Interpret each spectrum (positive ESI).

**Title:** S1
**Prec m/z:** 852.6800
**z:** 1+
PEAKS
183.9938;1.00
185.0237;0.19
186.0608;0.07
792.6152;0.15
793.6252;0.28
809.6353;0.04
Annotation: C50H95NO7P+; most likely C50H94NO7P as [M+H]+. No structure assigned. Class: Glycerophospholipids. This scan alone may not settle the call. Confidence 0.93. RT = 23.0 min

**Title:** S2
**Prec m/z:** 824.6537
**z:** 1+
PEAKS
184.0290;1.00 <C8H9O3P+•>
764.6041;0.12
765.7274;0.15
Annotation: Ion formula probably C48H91NO7P+. This scan alone may not settle the call. Confidence 0.80. RT = 23.1 min

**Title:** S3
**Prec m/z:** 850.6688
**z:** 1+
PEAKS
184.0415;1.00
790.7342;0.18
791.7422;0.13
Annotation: Ion formula probably C50H93NO7P+. This scan alone may not settle the call. Much of the strong signal is not assigned to this ion. RT = 23.1 min

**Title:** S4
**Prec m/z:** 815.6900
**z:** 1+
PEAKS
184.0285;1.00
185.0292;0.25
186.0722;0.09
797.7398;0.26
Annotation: Tentatively the lipid SM 42:2;O2 (C47H93N2O6P, [M+H]+). The selected precursor is its M+2 isotope peak. Confidence 0.58. RT = 23.5 min

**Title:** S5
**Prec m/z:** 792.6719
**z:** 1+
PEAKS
252.2694;0.13 <C17H34N+>
264.2690;1.00 <C18H34N+>
265.2725;0.07
282.2798;0.12 <C18H36NO+>
614.6248;0.04 <C42H80NO+>
Annotation: Likely the lipid HexCer 42:2;O2 (C48H91NO8, [M+H-H2O]+). Confidence 0.82. RT = 23.5 min

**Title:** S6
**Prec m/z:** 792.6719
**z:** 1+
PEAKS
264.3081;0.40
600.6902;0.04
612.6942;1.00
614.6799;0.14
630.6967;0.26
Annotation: Ion formula probably C48H90NO7+. This scan alone may not settle the call. Much of the strong signal is not assigned to this ion. RT = 23.5 min

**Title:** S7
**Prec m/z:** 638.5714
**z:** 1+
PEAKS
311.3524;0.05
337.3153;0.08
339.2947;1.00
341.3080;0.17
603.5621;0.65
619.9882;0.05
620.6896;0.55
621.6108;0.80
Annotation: Ion formula probably C39H76NO5+. RT = 23.5 min

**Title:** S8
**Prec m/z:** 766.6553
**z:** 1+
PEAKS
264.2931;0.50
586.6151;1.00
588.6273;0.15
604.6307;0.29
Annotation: Ion formula C46H88NO7+; adduct and structure open. This scan alone may not settle the call. RT = 23.6 min

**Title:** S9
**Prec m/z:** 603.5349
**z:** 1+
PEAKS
93.0698;0.06 <C7H9+>
95.0854;0.37 <C7H11+>
97.1010;0.15 <C7H13+>
107.0854;0.07 <C8H11+>
109.1012;0.26 <C8H13+>
111.0806;0.02 <C7H11O+>
111.1168;0.08 <C8H15+>
119.0856;0.02 <C9H11+>
121.1013;0.18 <C9H13+>
123.1169;0.14 <C9H15+>
133.1011;0.02 <C10H13+>
135.1170;0.18 <C10H15+>
137.1327;0.07 <C10H17+>
139.1119;0.02 <C9H15O+>
147.1173;0.02 <C11H15+>
149.1326;0.10 <C11H17+>
151.1484;0.05 <C11H19+>
161.1330;0.03 <C12H17+>
163.1483;0.05 <C12H19+>
165.1640;0.04 <C12H21+>
175.1486;0.02 <C13H19+>
177.1639;0.02 <C13H21+>
224.2375;0.03
236.2376;0.25
237.2409;0.08
245.2267;0.03 <C18H29+>
247.2424;0.08 <C18H31+>
254.2484;0.05
263.2373;0.10 <C18H31O+>
264.2690;0.06
265.2531;0.17 <C18H33O+>
267.2686;0.03 <C18H35O+>
339.2900;0.03 <C21H39O3+>
341.3062;0.03 <C21H41O3+>
584.5800;0.03
603.5350;1.00 <C39H71O4+ precursor>
Annotation: C39H71O4+; most likely C39H72O5 as [M+H-H2O]+. No structure assigned. Confidence 0.87. RT = 23.6 min

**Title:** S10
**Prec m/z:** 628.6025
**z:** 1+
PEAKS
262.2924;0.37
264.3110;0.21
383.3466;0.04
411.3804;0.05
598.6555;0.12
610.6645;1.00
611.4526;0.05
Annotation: Ion formula C42H78NO2+; adduct and structure open. This scan alone may not settle the call. Much of the strong signal is not assigned to this ion. RT = 23.7 min

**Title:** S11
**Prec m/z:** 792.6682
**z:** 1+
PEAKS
184.0736;0.24 <C9H12O4+•>
185.0773;0.07
186.0780;0.04
250.2534;0.11 <C17H32N+>
252.2691;0.05 <C17H34N+>
262.2533;1.00 <C18H32N+>
264.2687;0.43 <C18H34N+>
280.2637;0.11 <C18H34NO+>
282.2795;0.05 <C18H36NO+>
614.6242;0.06 <C42H80NO+>
667.6201;0.04
Annotation: Tentatively the lipid HexCer 42:2;O2 (C48H91NO8, [M+H-H2O]+). Confidence 0.61. RT = 23.7 min

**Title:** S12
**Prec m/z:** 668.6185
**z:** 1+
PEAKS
283.2635;1.00 <C18H35O2+>
311.2946;1.00 <C20H39O2+>
668.6181;0.30 <C41H82NO5+ precursor>
Annotation: Ion formula probably C41H82NO5+. RT = 23.9 min

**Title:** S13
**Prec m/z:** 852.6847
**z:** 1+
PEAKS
184.0403;1.00 <C11H6NO2+>
792.7527;0.14
793.7285;0.08
Annotation: Likely the lipid PC O-42:4 (C50H94NO7P, [M+H]+). This scan alone may not settle the call. Confidence 0.83. RT = 24.0 min

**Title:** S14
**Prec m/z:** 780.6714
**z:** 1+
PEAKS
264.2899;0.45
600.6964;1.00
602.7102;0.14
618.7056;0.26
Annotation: Ion formula C47H90NO7+; adduct and structure open. This scan alone may not settle the call. Much of the strong signal is not assigned to this ion. RT = 24.0 min

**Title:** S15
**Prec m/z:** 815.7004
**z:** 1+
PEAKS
184.0654;1.00
691.7075;0.07 <C45H91N2O2+>
797.8038;0.22
Annotation: Likely the lipid SM 42:1;O2 (C47H96N2O6P, [M]+). Confidence 0.74. RT = 24.1 min

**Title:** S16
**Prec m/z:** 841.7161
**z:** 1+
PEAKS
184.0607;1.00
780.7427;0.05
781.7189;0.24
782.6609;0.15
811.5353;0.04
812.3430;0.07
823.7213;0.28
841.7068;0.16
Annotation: Ion formula probably C49H98N2O6P+. This scan alone may not settle the call. RT = 24.2 min

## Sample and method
Instrument: LTQ Velos ETD
Sample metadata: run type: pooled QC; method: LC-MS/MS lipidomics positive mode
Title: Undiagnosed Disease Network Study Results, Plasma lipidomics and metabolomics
